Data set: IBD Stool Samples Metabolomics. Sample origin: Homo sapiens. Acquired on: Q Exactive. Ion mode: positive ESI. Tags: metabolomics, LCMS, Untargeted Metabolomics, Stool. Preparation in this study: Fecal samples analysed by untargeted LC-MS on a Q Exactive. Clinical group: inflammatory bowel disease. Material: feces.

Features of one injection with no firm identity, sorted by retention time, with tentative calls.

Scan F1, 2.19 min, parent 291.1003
133.0377:100[C5H6N2NaO+] 291.1001:98[precursor] 181.0522:40[C5H10N4NaS+] 132.0846:17[C6H14NS+] 249.0783:15[C9H14N4NaOS+ loss of CH2N2] 84.0810:7[C5H10N+] 134.0410:5 150.0099:3 139.0305:2 210.0681:2
Annotation?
Tentative composition C10H16N6NaOS+. Likely class: Azoles.
Structure candidates for C10H16N6OS [M+Na]+, most likely first: CN=C(NC#N)NCCS(=O)Cc1nc[nH]c1C (0.30) | CN=C(NC#N)NCCSCc1[nH]cnc1CO (0.25) | something else (0.45)

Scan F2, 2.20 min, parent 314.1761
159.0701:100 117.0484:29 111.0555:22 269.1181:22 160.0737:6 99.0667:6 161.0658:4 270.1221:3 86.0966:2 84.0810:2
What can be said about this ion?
Mass differences fit C2H7N to 269.1181. Fragments with one fitting formula: 111.0555 C5H7N2O+, 99.0667 C3H7N4+.

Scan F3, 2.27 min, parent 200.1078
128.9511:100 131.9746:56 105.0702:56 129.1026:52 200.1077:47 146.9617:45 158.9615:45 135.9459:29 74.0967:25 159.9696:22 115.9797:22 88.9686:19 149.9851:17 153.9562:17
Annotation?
Tentative composition C13H14NO+. Some main peaks are unassigned, so the spectrum may be mixed.

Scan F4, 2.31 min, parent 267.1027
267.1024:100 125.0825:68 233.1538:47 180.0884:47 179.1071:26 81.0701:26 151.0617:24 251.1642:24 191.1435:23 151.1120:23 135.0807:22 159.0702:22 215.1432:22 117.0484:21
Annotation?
Fragments with one fitting formula: 151.0617 C6H7N4O+, 135.0807 C9H11O+, 125.0825 C5H9N4+, 81.0701 C6H9+.

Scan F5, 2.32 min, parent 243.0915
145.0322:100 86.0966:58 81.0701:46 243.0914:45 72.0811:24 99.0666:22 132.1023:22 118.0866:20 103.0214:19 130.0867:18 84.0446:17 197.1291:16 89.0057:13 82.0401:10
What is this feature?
Formula candidates: C9H15N4O2S+, score 0.59. Top candidate: [M+H]+ of C9H14N4O2S. Under C9H15N4O2S+: fragments: 145.0322 C6H9O2S+, 130.0867 C6H12NO2+, 118.0866 C5H12NO2+, 103.0214 C4H7OS+, 89.0057 C3H5OS+, 86.0966 C5H12N+, 84.0446 C4H6NO+, 82.0401 C3H4N3+, 81.0701 C6H9+, 72.0811 C4H10N+.

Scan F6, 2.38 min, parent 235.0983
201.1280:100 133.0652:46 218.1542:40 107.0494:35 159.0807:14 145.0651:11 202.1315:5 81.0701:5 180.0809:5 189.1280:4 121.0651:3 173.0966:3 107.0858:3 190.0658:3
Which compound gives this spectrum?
Tentative composition C14H11N4+. This spectrum alone may not be enough to confirm it. Some main peaks are unassigned, so the spectrum may be mixed.

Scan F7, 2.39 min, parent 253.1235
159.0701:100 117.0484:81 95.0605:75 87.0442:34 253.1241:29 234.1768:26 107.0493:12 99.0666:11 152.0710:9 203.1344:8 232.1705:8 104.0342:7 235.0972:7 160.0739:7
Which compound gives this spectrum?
Fragments with one fitting formula: 107.0493 C7H7O+, 104.0342 C3H6NO3+, 99.0666 C3H7N4+, 95.0605 C5H7N2+, 87.0442 C4H7O2+. Formula candidates: C10H17N6S+, score 0.17. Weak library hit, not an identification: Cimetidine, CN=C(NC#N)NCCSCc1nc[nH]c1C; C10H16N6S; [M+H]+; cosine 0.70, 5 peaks.

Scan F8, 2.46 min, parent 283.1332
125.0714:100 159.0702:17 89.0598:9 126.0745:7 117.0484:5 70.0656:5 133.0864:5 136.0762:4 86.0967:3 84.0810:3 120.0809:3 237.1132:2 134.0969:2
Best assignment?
Tentative composition C18H19O3+. This spectrum alone may not be enough to confirm it. Some main peaks are unassigned, so the spectrum may be mixed.

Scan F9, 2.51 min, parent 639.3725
213.1238:100[C10H17N2O3+] 70.0655:25[C4H8N+] 185.1289:15[C9H17N2O2+] 86.0965:12[C5H12N+] 116.0709:12[C5H10NO2+] 214.1273:11 314.1715:7[C14H24N3O5+] 157.1342:4 91.8899:3 427.2557:2 201.0879:2 102.0553:2
Which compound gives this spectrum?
Tentative composition C30H51N6O9+. Likely class: Polypeptides.

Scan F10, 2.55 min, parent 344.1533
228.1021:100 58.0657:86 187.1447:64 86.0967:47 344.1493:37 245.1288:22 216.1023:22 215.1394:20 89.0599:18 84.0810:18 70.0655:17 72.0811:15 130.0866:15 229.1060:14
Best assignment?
Fragments with one fitting formula: 130.0866 C6H12NO2+, 89.0599 C4H9O2+, 86.0967 C5H12N+, 84.0810 C5H10N+, 72.0811 C4H10N+, 70.0655 C4H8N+, 58.0657 C3H8N+. Often a marker: 89.0599 (polyethylene glycol unit), 86.0967 (leucine or isoleucine immonium), 84.0810 (lysine or pipecolate immonium); isomers are possible.

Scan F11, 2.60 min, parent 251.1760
120.0811:100[C8H10N+] 152.1072:80[C9H14NO+ loss of C5H9NO] 206.0816:58 159.0701:43 95.0605:33[C5H7N2+] 72.0811:32[C4H10N+] 117.0483:28 117.0701:26[C9H9+] 166.0865:23[C9H12NO2+ loss of C5H11N] 188.0709:18 251.1758:14[precursor] 232.1699:13 91.0543:12[C7H7+] 107.0856:12[C8H11+]
What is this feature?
Ion C14H23N2O2+, likely [M+H]+ of C14H22N2O2; structure open.
Structure candidates for C14H22N2O2 [M+H]+, most likely first: CC(C)C(N)C(=O)NC(CO)Cc1ccccc1 (0.10) | something else (0.90)

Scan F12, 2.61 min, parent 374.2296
315.1705:100 84.0810:55[C5H10N+] 86.0966:42[C5H12N+] 312.1599:26 252.1383:25 130.0867:19[C6H12NO2+] 339.1709:19 297.1600:17 224.1434:17[C16H18N+] 233.1651:16[C14H21N2O+] 132.1024:14[C6H14NO2+] 168.0810:14[C12H10N+] 186.0918:13[C12H12NO+] 316.1743:12
What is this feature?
Ion C17H32N3O6+, likely [M+H]+ of C17H31N3O6; structure open.

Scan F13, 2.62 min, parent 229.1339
200.1076:100[C13H14NO+ loss of CH3N] 229.1330:38[precursor] 72.0811:35[C4H10N+] 201.1113:21 118.0865:19 184.1700:18 101.1156:15 151.1121:15[C10H15O+ loss of C4H2N2] 135.1174:14[C10H15+ loss of C4H2N2O] 107.0858:13[C8H11+] 97.0648:12[C6H9O+] 86.0966:12[C5H12N+] 133.1015:10[C10H13+ loss of C4H4N2O] 99.0443:10
Annotation?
Likely 5-methoxy-3-(1,2,3,6-tetrahydropyridin-4-yl)-1H-indole, COc1ccc2[nH]cc(C3=CCNCC3)c2c1 (C14H16N2O, [M+H]+). Likely class: Indoles and derivatives.
Structure candidates for C14H16N2O [M+H]+, most likely first: 5-methoxy-3-(1,2,3,6-tetrahydropyridin-4-yl)-1H-indole, COc1ccc2[nH]cc(C3=CCNCC3)c2c1 (0.81) | something else (0.19)

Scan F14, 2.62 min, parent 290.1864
130.0655:100[C9H8N+] 191.1184:87[C11H15N2O+ loss of C5H9NO] 174.0917:72[C11H12NO+] 72.0811:39[C4H10N+] 156.0809:19[C11H10N+] 290.1870:18[precursor] 272.1761:11[C16H22N3O+ loss of H2O] 132.0814:9[C9H10N+] 131.0688:9 192.1221:8 175.0952:7 169.0860:7 241.0402:5 157.0843:5
What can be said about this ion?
Tentatively CC(C)C(N)C(=O)NC(CO)Cc1c[nH]c2ccccc12 (C16H23N3O2, [M+H]+). Likely class: Carboxylic acids and derivatives.
Structure candidates for C16H23N3O2 [M+H]+, most likely first: CC(C)C(N)C(=O)NC(CO)Cc1c[nH]c2ccccc12 (0.61) | CCCC(N)C(=O)NC(CO)Cc1c[nH]c2ccccc12 (0.23) | something else (0.16)

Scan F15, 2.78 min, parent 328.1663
212.1074:100[C14H14NO+] 270.1603:24[C16H20N3O+ loss of C2H2O2] 59.0609:18[C2H7N2+] 213.1109:13 184.1125:7[C13H14N+] 253.1336:5[C16H17N2O+ loss of C2H5NO2] 170.0966:4[C12H12N+] 271.1635:4 328.1672:3[precursor]
Identity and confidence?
Tentative composition C18H22N3O3+.
